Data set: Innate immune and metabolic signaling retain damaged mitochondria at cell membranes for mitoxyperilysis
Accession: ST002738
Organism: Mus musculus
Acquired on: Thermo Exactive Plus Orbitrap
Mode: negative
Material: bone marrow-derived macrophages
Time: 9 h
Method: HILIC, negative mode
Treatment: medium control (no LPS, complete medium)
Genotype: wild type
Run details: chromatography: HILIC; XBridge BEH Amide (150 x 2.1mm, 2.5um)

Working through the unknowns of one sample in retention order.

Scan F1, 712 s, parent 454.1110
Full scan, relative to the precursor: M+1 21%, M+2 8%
- (229.1347,100%) C14H17N2O-
- (86.0246,41%) C3H4NO2-
- (180.1144,24%) C9H14N3O-
- (112.0041,20%) C4H2NO3-
- (224.1043,17%) C10H14N3O3-
- (91.0552,16%) C7H7-
- (255.1140,14%) C15H15N2O2-
- (120.0125,8%) C3H6NO2S-
- (137.0723,8%) C7H9N2O-
- (117.0346,7%) C8H5O-
- (145.9919,7%) C4H4NO3S-
- (113.0118,6%)
- (158.0614,6%) C10H8NO-
- (99.0563,6%) C4H7N2O-
- (214.1022,5%) C9H16N3OS-
- (102.0383,5%) C4H8NS-
- (217.0983,5%) C12H13N2O2-
- (102.9859,5%) C3H3O2S-
Result: Best ion formula, uncertain: C19H24N3O6S2-. Confidence 0.59.

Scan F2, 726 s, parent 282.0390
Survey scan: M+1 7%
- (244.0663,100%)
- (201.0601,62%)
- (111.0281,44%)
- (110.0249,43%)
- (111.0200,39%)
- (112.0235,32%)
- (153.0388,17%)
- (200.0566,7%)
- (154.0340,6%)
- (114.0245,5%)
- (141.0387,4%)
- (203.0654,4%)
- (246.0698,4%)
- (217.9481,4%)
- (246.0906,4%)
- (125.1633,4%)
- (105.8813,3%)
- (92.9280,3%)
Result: Fragments with one fitting formula: 111.0200 C4H3N2O2-, 110.0249 C5H4NO2-. No formula scored well. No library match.

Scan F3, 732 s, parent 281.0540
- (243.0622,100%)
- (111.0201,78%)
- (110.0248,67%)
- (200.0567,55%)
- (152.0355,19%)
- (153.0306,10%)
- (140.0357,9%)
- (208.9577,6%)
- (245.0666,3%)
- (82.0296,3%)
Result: Fragments with one fitting formula: 153.0306 C6H5N2O3-, 140.0357 C6H6NO3-, 111.0201 C4H3N2O2-, 110.0248 C5H4NO2-. No formula scored well. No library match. The spectrum may be mixed.

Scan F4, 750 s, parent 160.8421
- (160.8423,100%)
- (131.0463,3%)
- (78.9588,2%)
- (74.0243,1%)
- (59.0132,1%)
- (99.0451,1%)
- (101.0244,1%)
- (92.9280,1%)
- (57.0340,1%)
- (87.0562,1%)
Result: No formula scored well. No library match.

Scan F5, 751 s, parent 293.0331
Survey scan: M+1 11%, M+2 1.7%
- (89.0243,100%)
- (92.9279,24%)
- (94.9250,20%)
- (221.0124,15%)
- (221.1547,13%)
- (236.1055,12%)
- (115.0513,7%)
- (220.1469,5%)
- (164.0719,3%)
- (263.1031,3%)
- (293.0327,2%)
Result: Fragments with one fitting formula: 89.0243 C3H5O3-. Commonly read as 89.0243 (lactate), though other structures fit. Tentative formulas, best first: C13H10ClN2O4- (score 0.18, explains 46%); C10H13O8S- (score 0.16, explains 35%). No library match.

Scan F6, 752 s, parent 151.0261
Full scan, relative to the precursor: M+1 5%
- (151.0262,100%) precursor
- (108.0204,19%) C4H2N3O- loss of HNCO
- (92.9280,3%)
Result: Ion C5H3N4O2-, likely [M-H]- of C5H4N4O2; structure open. Confidence 0.98.
Structure candidates for C5H4N4O2 [M-H]-, most likely first: Oxypurinol, O=c1nc2[nH][nH]cc-2c(=O)[nH]1 0.14 | something else 0.86

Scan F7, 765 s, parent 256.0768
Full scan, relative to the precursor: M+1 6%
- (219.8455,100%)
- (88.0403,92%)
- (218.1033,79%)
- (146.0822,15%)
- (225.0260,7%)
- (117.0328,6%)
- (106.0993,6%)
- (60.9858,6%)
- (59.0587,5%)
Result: Best ion formula, uncertain: C9H17ClNO5-. The selected precursor is its M+2 isotope peak. Confidence 0.69.

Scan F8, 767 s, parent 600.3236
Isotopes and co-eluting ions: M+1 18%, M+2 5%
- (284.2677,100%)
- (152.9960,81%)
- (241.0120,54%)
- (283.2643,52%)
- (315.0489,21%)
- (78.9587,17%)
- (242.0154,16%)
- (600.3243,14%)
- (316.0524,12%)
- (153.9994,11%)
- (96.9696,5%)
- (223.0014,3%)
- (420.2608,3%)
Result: Ion formula C27H52O12P-; adduct and structure open. The selected precursor is its M+1 isotope peak. Confidence 0.98.

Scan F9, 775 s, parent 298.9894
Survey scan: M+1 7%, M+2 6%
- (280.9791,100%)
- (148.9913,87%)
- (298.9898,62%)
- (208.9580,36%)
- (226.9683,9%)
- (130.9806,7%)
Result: Reads as inorganic or metal-containing ion. Confidence 0.80.

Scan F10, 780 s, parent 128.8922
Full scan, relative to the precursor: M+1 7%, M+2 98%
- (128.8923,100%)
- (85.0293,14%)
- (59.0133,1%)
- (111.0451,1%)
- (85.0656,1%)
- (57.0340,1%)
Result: No formula scored well. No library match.

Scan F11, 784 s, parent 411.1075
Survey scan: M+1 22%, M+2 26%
- (255.0888,100%) C13H11N4O2- (*Cn1c2nc(=O)[nH]c(=O)c-2nc2cc(C)c(C)cc21)
- (241.0734,6%) C12H9N4O2- (*n1c2nc(=O)[nH]c(=O)c-2nc2cc(C)c(C)cc21)
- (212.0829,3%)
Result: Likely Riboflavin, Cc1cc2nc3c(=O)[nH]c(=O)nc-3n(CC(O)C(O)C(O)CO)c2cc1C (C17H20N4O6, [M+Cl]-). Confidence 0.75.
Structure candidates for C17H20N4O6 [M+Cl]-, most likely first: Riboflavin, Cc1cc2nc3c(=O)[nH]c(=O)nc-3n(CC(O)C(O)C(O)CO)c2cc1C 0.75 | Cc1cc2nc(-c3nnco3)c(=O)n(CC(O)C(O)C(O)CO)c2cc1C 0.07 | Cc1cc(CC(O)C(O)C(O)CO)c2nc3[nH]c(=O)[nH]c(=O)c3nc2c1C 0.05 | Cc1cc2nc3[nH]c(=O)n(CC(O)C(O)C(O)CO)c(=O)c3nc2cc1C 0.05 | Cc1cccc2c1nc1c(=O)n(C)c(=O)nc-1n2CC(O)C(O)C(O)CO 0.04 | something else 0.04

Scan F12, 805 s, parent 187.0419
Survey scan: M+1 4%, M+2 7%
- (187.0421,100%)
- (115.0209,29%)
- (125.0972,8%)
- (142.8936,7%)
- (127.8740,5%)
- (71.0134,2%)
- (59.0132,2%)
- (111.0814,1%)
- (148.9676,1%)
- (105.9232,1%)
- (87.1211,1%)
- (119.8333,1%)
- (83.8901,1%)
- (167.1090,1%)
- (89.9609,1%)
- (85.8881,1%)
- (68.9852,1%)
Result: Fragments with one fitting formula: 71.0134 C3H3O2-. No formula scored well. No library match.

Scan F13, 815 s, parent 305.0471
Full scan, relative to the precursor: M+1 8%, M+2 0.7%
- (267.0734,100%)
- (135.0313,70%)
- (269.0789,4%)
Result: Likely Inosine, O=c1nc[nH]c2c1ncn2C1OC(CO)C(O)C1O (C10H12N4O5, [M+Cl]-). The selected precursor is its M+2 isotope peak. Confidence 0.72.

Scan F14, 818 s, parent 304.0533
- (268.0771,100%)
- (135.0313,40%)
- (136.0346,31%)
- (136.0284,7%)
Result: Ion formula C10H12ClN4O5-; adduct and structure open. The selected precursor is its M+1 isotope peak.

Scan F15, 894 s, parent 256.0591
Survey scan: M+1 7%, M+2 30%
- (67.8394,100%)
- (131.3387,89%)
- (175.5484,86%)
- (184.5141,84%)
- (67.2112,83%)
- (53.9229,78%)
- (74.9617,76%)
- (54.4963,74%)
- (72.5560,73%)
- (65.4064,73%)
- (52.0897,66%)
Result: Ion formula C8H15ClNO6-; adduct and structure open. This scan alone may not settle the call. Much of the strong signal is not assigned to this ion.

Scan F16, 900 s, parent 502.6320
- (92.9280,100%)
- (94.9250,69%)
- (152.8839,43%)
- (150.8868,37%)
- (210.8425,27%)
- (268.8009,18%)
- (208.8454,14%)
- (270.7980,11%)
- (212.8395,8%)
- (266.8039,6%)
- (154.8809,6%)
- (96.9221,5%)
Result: Reads as inorganic or metal-containing ion. Confidence 0.80.

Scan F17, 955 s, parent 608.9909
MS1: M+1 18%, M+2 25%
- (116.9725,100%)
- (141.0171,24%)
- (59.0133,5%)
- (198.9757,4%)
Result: Reads as inorganic or metal-containing ion. Confidence 0.80.

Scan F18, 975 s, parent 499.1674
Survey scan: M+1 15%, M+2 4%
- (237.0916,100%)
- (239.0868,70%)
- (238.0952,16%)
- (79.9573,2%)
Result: Tentative formulas, best first: C32H23N2O4- (score 0.09, explains 90%). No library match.

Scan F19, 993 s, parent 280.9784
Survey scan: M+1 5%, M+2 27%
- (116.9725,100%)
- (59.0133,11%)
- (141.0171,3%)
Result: Reads as salt cluster ion (C6H9O6ClNa3-). Confidence 0.95.

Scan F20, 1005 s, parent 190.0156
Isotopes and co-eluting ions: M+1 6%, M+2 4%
- (108.0125,100%) C2H6NO2S- loss of C2HF3
- (63.9619,51%)
- (64.9698,13%) HO2S-
- (145.9657,7%)
Result: Best ion formula, uncertain: C4H7F3NO2S-. Confidence 0.57.
Structure candidates for C4H8F3NO2S [M-H]-, most likely first: 2,2,2-trifluoro-N,N-dimethylethanesulfonamide, CN(C)S(=O)(=O)CC(F)(F)F 0.11 | CN(C)S(=O)(=O)C(F)C(F)F (in silico) 0.07 | something else 0.82

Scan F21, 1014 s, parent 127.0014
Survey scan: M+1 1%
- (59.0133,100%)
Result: Best ion formula, uncertain: C3H2F3O2-. Much of the strong signal is not assigned to this ion.

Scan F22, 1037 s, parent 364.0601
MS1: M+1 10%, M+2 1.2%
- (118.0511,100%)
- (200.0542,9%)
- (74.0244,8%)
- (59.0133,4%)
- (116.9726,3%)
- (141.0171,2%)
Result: Fragments with one fitting formula: 118.0511 C4H8NO3-, 74.0244 C2H4NO2-. No formula scored well. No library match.

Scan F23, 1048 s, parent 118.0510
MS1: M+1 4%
- (74.0244,100%) C2H4NO2- glycinate
- (118.0511,23%) precursor
- (72.0087,6%) C2H2NO2- loss of C2H6O
Result: Likely threonine, CC(O)C(N)C(=O)O (C4H9NO3, [M-H]-). Class: Carboxylic acids and derivatives. Confidence 0.80.
Structure candidates for C4H9NO3 [M-H]-, most likely first: threonine, CC(O)C(N)C(=O)O 0.80 | 1-amino-1,3-dihydroxybutan-2-one, CC(O)C(=O)C(N)O 0.04 | something else 0.16

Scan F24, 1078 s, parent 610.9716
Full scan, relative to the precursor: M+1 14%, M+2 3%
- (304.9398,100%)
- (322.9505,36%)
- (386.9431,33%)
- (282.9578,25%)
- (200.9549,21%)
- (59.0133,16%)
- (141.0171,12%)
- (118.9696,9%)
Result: Reads as inorganic or metal-containing ion. Confidence 0.80.

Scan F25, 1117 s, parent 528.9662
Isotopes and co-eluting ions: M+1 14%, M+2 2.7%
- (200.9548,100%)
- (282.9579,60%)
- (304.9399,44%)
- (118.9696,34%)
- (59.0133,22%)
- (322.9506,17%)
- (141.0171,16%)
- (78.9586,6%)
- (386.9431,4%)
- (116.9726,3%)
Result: Reads as inorganic or metal-containing ion. Confidence 0.80.
